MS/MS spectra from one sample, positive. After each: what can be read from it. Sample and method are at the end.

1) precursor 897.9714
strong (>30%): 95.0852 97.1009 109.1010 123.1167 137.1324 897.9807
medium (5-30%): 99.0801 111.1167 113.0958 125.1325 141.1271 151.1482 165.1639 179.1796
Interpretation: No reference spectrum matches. No confident formula. Fragments with one fitting formula: 165.1639 C12H21+, 151.1482 C11H19+, 141.1271 C9H17O+, 137.1324 C10H17+, 125.1325 C9H17+, 123.1167 C9H15+, 113.0958 C7H13O+, 111.1167 C8H15+, 109.1010 C8H13+, 99.0801 C6H11O+, 97.1009 C7H13+, 95.0852 C7H11+. Retention time: 75.8 min.

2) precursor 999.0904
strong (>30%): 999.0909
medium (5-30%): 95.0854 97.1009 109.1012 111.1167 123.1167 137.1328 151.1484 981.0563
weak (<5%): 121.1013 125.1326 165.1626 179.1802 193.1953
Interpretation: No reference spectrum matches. No confident formula. Fragments with one fitting formula: 151.1484 C11H19+, 137.1328 C10H17+, 125.1326 C9H17+, 123.1167 C9H15+, 121.1013 C9H13+, 111.1167 C8H15+, 109.1012 C8H13+, 97.1009 C7H13+, 95.0854 C7H11+. Retention time: 76.5 min.

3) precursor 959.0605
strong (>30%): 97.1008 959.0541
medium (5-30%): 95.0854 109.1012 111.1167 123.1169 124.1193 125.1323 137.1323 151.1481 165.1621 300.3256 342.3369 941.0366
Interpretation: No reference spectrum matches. No confident formula. Fragments with one fitting formula: 151.1481 C11H19+, 137.1323 C10H17+, 125.1323 C9H17+, 123.1169 C9H15+, 111.1167 C8H15+, 109.1012 C8H13+, 97.1008 C7H13+, 95.0854 C7H11+. Retention time: 76.2 min.

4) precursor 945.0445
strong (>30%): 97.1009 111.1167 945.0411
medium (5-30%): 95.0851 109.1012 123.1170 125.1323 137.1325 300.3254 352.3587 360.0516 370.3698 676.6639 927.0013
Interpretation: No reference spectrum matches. No confident formula. Fragments with one fitting formula: 137.1325 C10H17+, 125.1323 C9H17+, 123.1170 C9H15+, 111.1167 C8H15+, 109.1012 C8H13+, 97.1009 C7H13+, 95.0851 C7H11+. Retention time: 75.8 min.

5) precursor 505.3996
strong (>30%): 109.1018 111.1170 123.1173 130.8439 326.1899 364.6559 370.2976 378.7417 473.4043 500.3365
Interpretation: Tentative composition C30H53N2O4+. Retention time: 75.1 min.

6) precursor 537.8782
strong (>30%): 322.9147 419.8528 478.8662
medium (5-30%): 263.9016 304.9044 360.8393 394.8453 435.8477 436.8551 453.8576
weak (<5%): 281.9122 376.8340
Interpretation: Likely inorganic or metal-containing ion. Retention time: 78.6 min.

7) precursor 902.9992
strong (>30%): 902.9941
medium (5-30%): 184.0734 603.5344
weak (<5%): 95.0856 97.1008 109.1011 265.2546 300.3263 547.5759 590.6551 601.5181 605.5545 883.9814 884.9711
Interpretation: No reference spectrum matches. No confident formula. Fragments with one fitting formula: 109.1011 C8H13+, 97.1008 C7H13+, 95.0856 C7H11+. Retention time: 75.2 min.

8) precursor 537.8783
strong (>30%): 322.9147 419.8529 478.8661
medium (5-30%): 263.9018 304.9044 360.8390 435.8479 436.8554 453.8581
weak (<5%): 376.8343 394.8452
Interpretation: Likely inorganic or metal-containing ion. Retention time: 79.6 min.

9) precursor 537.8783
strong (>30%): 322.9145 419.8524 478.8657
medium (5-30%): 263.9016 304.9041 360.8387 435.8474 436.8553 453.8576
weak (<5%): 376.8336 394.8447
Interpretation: Likely inorganic or metal-containing ion. Retention time: 80.7 min.

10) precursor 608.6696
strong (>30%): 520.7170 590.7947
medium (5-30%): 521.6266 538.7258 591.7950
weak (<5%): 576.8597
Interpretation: Composition C41H86NO+; not identified further. This scan alone may not settle the call. Retention time: 75.4 min.

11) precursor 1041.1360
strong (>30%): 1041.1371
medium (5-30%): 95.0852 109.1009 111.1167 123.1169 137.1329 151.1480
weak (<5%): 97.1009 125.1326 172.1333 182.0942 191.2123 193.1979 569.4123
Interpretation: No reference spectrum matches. No confident formula. Fragments with one fitting formula: 172.1333 C9H18NO2+, 151.1480 C11H19+, 137.1329 C10H17+, 125.1326 C9H17+, 123.1169 C9H15+, 111.1167 C8H15+, 109.1009 C8H13+, 97.1009 C7H13+, 95.0852 C7H11+. Retention time: 77.6 min.

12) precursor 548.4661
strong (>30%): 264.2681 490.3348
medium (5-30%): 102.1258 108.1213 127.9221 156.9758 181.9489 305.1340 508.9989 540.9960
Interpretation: Tentative composition C34H62NO4+. This scan alone may not settle the call. Retention time: 78.0 min.

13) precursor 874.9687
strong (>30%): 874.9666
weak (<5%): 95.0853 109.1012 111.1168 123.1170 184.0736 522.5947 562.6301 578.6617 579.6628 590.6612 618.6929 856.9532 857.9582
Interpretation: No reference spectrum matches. No confident formula. Fragments with one fitting formula: 123.1170 C9H15+, 111.1168 C8H15+, 109.1012 C8H13+, 95.0853 C7H11+. Retention time: 75.0 min.

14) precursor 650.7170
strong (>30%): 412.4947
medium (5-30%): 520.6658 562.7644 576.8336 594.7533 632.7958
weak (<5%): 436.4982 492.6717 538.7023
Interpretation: Likely inorganic or metal-containing ion. Retention time: 75.3 min.

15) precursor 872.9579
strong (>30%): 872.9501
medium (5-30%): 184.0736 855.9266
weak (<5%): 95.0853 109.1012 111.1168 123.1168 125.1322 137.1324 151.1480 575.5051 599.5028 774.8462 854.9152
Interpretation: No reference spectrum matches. No confident formula. Fragments with one fitting formula: 151.1480 C11H19+, 137.1324 C10H17+, 125.1322 C9H17+, 123.1168 C9H15+, 111.1168 C8H15+, 109.1012 C8H13+, 95.0853 C7H11+. Retention time: 75.1 min.

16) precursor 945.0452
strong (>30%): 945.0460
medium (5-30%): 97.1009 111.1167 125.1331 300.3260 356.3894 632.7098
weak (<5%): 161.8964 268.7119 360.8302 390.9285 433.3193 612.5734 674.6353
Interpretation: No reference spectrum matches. No confident formula. Fragments with one fitting formula: 111.1167 C8H15+, 97.1009 C7H13+. Retention time: 76.8 min.

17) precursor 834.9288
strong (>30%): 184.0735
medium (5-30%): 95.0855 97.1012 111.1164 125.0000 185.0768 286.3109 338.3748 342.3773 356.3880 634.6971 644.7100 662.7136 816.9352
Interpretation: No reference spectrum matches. No confident formula. Fragments with one fitting formula: 111.1164 C8H15+, 97.1012 C7H13+, 95.0855 C7H11+. Retention time: 75.3 min.

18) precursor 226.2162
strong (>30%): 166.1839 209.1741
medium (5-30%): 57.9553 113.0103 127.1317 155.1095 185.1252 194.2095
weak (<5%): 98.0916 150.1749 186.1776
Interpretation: Tentative composition C14H28NO+. This scan alone may not settle the call. Much of the strong signal is not assigned to this ion. Retention time: 80.4 min.

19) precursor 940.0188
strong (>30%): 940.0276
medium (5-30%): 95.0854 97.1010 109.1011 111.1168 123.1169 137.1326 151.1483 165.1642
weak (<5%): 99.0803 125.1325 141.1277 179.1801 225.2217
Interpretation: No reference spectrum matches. No confident formula. Fragments with one fitting formula: 165.1642 C12H21+, 151.1483 C11H19+, 141.1277 C9H17O+, 137.1326 C10H17+, 125.1325 C9H17+, 123.1169 C9H15+, 111.1168 C8H15+, 109.1011 C8H13+, 99.0803 C6H11O+, 97.1010 C7H13+, 95.0854 C7H11+. Retention time: 76.7 min.

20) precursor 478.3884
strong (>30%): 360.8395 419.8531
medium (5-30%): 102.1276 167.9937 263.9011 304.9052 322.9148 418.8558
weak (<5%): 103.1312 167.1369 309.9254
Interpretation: Composition C29H52NO4+; not identified further. This scan alone may not settle the call. Much of the strong signal is not assigned to this ion. Retention time: 79.3 min.

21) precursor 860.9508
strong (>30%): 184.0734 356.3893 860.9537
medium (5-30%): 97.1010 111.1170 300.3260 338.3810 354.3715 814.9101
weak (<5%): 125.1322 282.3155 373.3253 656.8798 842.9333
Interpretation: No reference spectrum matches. No confident formula. Fragments with one fitting formula: 111.1170 C8H15+, 97.1010 C7H13+. Retention time: 75.6 min.

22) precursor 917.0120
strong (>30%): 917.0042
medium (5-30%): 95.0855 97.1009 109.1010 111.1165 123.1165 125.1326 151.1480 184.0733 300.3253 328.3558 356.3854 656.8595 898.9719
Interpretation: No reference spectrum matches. No confident formula. Fragments with one fitting formula: 151.1480 C11H19+, 125.1326 C9H17+, 123.1165 C9H15+, 111.1165 C8H15+, 109.1010 C8H13+, 97.1009 C7H13+, 95.0855 C7H11+. Retention time: 75.6 min.

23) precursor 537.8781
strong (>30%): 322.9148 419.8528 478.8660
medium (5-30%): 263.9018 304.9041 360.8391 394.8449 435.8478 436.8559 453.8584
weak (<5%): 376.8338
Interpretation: Likely inorganic or metal-containing ion. Retention time: 77.5 min.

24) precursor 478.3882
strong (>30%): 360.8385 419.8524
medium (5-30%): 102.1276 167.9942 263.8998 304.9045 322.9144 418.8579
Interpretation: Tentative composition C29H52NO4+. This scan alone may not settle the call. Much of the strong signal is not assigned to this ion. Retention time: 80.3 min.

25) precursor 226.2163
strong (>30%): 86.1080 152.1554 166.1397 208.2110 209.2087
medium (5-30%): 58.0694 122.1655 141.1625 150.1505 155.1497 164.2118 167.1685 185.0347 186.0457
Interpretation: Tentative composition C14H28NO+. This scan alone may not settle the call. Much of the strong signal is not assigned to this ion. Retention time: 78.3 min.

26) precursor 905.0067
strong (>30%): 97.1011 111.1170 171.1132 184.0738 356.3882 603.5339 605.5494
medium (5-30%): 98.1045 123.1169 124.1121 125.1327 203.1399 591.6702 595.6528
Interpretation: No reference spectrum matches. No confident formula. Fragments with one fitting formula: 171.1132 C8H15N2O2+, 125.1327 C9H17+, 124.1121 C8H14N+, 123.1169 C9H15+, 111.1170 C8H15+, 97.1011 C7H13+. Retention time: 75.3 min.

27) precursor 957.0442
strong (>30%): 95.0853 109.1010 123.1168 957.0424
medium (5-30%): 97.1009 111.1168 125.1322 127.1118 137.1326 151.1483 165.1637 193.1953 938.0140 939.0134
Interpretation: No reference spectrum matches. No confident formula. Fragments with one fitting formula: 165.1637 C12H21+, 151.1483 C11H19+, 137.1326 C10H17+, 127.1118 C8H15O+, 125.1322 C9H17+, 123.1168 C9H15+, 111.1168 C8H15+, 109.1010 C8H13+, 97.1009 C7H13+, 95.0853 C7H11+. Retention time: 75.9 min.

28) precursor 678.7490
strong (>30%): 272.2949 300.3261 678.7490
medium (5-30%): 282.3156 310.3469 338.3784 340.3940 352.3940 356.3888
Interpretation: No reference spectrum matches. Ranked ion formulas (unconfirmed): C46H96NO+ (score 0.82, explains 100%). Assuming C46H96NO+: fragment formulas: 356.3888 C23H50NO+, 352.3940 C24H50N+, 340.3940 C23H50N+, 338.3784 C23H48N+, 310.3469 C21H44N+, 300.3261 C19H42NO+, 282.3156 C19H40N+, 272.2949 C17H38NO+. Retention time: 75.6 min.

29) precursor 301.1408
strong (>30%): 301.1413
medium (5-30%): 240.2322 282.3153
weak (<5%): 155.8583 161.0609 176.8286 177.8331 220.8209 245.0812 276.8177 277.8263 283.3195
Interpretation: Composition C16H22NaO4+; not identified further. This scan alone may not settle the call. Retention time: 79.0 min.

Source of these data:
Organism: Homo sapiens
Mass spectrometer: LTQ Orbitrap Velos
This injection: method: lipidomics, positive mode, HSS T3 column, LTQ Orbitrap Velos; treatment: mock infection; material: primary human microvascular endothelial cells; time: 24 h; extract: MPLEx chloroform phase (lipids)
Study: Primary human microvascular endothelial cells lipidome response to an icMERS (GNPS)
